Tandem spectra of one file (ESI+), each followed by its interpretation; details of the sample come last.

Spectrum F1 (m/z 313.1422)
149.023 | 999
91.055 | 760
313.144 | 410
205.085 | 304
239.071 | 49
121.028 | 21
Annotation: [M+H]+ of C19H20O4; probably Benzyl butyl phthalate, CCCCOC(=O)c1ccccc1C(=O)OCc1ccccc1 or a near isomer. Likely class: Benzene and substituted derivatives. Estimated probability 0.81. tR 1.0 min.
Candidates for C19H20O4 [M+H]+, with the chance of each: Benzyl butyl phthalate, CCCCOC(=O)c1ccccc1C(=O)OCc1ccccc1: 0.45 | not listed: 0.55
Peak formulas, by exact mass: m/z 313.144 precursor | m/z 205.085 C12H13O3+ | m/z 149.023 C8H5O3+ | m/z 91.055 C7H7+

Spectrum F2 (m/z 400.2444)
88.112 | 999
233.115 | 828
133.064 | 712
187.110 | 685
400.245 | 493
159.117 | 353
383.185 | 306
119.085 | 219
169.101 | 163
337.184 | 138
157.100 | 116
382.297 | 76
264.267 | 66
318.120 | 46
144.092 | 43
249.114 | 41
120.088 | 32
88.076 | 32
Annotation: Small ions: 169.101 C13H13+, 159.117 C12H15+, 157.100 C12H13+, 119.085 C9H11+, 88.112 C5H14N+. Formula: undetermined. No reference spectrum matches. tR 1.0 min.

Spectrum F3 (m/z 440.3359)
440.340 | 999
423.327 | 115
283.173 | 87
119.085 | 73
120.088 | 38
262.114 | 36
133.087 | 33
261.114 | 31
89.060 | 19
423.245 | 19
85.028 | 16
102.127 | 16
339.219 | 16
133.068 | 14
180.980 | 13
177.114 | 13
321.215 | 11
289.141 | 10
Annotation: Small ions: 119.085 C9H11+, 102.127 C6H16N+, 89.060 C4H9O2+, 85.028 C4H5O2+. Formula: undetermined. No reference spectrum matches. tR 1.1 min.

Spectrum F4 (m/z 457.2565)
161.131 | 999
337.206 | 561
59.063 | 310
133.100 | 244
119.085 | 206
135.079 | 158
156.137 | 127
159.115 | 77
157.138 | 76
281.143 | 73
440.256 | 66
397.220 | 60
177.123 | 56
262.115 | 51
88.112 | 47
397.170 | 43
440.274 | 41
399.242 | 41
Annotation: Small ions: 161.131 C12H17+, 159.115 C12H15+, 133.100 C10H13+, 119.085 C9H11+. Formula: undetermined. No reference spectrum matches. tR 1.1 min.

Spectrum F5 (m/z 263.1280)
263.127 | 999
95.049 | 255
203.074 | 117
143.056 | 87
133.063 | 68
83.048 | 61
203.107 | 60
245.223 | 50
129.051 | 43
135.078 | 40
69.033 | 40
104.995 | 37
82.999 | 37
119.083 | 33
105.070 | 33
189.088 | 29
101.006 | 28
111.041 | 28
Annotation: Ion formula C15H19O4+; adduct and structure open. tR 1.1 min.

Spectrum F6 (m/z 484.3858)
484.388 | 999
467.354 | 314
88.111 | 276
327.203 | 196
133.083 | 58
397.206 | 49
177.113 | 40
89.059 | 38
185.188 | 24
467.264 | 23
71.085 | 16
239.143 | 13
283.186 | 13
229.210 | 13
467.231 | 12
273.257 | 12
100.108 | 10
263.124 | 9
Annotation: Small ions: 89.059 C4H9O2+, 88.111 C5H14N+, 71.085 C5H11+. Formula: undetermined. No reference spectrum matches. tR 1.1 min.

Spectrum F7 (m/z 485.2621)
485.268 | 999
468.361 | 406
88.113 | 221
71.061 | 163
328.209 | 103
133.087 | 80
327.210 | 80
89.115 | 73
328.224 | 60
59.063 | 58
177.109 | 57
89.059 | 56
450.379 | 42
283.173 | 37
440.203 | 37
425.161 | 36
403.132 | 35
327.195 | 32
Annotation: Small ions: 89.059 C4H9O2+, 88.113 C5H14N+, 71.061 C3H7N2+. Formula: undetermined. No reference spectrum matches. tR 1.1 min.

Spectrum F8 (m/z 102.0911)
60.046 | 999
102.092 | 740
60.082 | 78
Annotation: Best ion formula, uncertain: C5H12NO+. tR 1.1 min.

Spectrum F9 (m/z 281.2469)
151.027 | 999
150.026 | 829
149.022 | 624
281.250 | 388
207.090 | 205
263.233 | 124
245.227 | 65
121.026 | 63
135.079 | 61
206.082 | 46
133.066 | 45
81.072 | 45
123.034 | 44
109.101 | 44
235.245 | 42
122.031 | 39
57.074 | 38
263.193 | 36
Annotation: Best ion formula, uncertain: C18H33O2+. This ion alone may not settle the call. Much of the strong signal is not assigned to this ion. tR 1.1 min.

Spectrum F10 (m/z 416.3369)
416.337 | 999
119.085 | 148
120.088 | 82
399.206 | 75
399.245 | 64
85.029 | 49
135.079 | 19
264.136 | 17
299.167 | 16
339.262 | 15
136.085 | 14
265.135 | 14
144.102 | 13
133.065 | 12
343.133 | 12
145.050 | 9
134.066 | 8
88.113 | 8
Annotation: Ion formula C23H46NO5+; adduct and structure open. tR 1.1 min.

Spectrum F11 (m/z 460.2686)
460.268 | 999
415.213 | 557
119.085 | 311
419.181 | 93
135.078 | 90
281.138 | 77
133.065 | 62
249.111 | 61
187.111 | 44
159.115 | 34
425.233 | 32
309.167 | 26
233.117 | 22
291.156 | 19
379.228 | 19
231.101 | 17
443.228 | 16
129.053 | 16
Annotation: Best ion formula, uncertain: C26H38NO6+. A better scan would help confirm this. tR 1.1 min.

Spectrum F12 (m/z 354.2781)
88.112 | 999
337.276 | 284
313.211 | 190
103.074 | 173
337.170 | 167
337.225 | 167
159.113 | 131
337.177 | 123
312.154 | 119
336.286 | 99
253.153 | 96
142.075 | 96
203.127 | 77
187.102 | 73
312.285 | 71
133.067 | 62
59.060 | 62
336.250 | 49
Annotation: Small ions: 88.112 C5H14N+, 59.060 C2H7N2+. Formula: undetermined. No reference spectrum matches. tR 1.2 min.

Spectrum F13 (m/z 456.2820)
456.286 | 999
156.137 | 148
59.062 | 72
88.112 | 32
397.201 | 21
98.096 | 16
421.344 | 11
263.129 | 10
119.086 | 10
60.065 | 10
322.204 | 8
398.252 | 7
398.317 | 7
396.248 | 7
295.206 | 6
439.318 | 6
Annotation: Small ions: 98.096 C6H12N+, 88.112 C5H14N+. Formula: undetermined. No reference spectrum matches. tR 1.2 min.

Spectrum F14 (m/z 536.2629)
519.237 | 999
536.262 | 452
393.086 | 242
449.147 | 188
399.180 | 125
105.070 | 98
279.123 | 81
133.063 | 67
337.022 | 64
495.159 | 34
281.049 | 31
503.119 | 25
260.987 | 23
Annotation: Mass differences fit NH3 to 519.237. Small ions: 105.070 C8H9+. Ranked ion formulas (unconfirmed): C26H43NNaO7S+ (score 0.15, explains 76%). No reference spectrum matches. tR 1.2 min.

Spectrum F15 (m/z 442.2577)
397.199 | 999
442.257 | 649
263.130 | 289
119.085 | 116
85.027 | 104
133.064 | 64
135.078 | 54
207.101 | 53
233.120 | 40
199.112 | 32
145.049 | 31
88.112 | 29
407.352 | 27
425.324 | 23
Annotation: Mass differences fit C2H7N to 397.199. Ranked ion formulas (unconfirmed): C26H36NO5+ (score 0.71, explains 79%). Under C26H36NO5+: main product ions: 397.199 C24H29O5+, 207.101 C12H15O3+, 133.064 C9H9O+, 119.085 C9H11+, 85.027 C4H5O2+. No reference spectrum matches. tR 1.2 min.

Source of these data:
Sample origin: Mus musculus
Sample metadata: time: 24 weeks of age; treatment: high-fat diet; material: sciatic nerve; strain: C57BL/6
Title: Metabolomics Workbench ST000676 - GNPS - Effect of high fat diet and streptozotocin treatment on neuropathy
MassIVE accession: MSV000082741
